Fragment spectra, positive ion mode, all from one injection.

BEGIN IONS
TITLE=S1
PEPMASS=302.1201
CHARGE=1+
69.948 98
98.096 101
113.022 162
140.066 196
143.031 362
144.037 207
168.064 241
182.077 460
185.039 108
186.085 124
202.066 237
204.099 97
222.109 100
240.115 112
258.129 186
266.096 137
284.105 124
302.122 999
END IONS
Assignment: Best ion formula, uncertain: C11H21NNaO7+. RT = 1153 s.
Fragment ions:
  98.096: C6H12N+
  113.022: C5H5O3+
  143.031: C4H8NaO4+
  168.064: C8H10NO3+
  182.077: C7H13NNaO3+
  222.109: C10H17NNaO3+ (CH4O4 lost)
  258.129: C10H21NNaO5+ (CO2 lost)
  302.122: C11H21NNaO7+ precursor

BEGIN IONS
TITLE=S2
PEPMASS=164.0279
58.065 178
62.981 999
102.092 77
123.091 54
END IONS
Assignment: Unknown. RT = 1180 s

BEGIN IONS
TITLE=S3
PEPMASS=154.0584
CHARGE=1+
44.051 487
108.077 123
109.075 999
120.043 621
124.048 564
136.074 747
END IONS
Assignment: Composition C4H9N3NaO2+; not identified further. This ion alone may not settle the call. Much of the strong signal is not assigned to this ion. RT = 1143 s

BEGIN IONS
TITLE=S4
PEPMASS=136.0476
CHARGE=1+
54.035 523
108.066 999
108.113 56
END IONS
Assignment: Composition C4H7N3NaO+; not identified further. This ion alone may not settle the call. Much of the strong signal is not assigned to this ion. RT = 1141 s

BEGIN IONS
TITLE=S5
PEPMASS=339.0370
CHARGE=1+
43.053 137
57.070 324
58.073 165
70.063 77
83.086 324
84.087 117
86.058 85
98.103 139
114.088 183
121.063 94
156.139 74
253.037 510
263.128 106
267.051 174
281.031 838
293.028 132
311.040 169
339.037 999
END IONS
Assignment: Neutral losses: C3H2O3 to 253.037. Low-mass fragments fit 83.086 C6H11+, 57.070 C4H9+, 43.053 C3H7+. RT = 1161 s

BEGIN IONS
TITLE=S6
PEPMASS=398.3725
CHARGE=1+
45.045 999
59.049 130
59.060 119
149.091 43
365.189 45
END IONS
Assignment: Low-mass fragments fit 59.060 C2H7N2+, 59.049 C3H7O+. Formula candidates: C23H48N3O2+ (67% of fragment height). RT = 1178 s

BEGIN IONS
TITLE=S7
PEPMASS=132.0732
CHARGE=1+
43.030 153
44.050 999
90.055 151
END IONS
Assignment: Not annotated. RT = 1135 s

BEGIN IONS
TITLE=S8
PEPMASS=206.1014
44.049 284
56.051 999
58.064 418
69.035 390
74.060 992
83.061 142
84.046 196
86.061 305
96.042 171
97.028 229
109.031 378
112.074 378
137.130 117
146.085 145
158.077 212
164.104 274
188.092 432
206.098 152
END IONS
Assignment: Composition C8H16NO5+; not identified further. This scan alone may not settle the call. RT = 1171 s

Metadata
Source: Homo sapiens
Instrument: 6545 Q-TOF LC/MS
Study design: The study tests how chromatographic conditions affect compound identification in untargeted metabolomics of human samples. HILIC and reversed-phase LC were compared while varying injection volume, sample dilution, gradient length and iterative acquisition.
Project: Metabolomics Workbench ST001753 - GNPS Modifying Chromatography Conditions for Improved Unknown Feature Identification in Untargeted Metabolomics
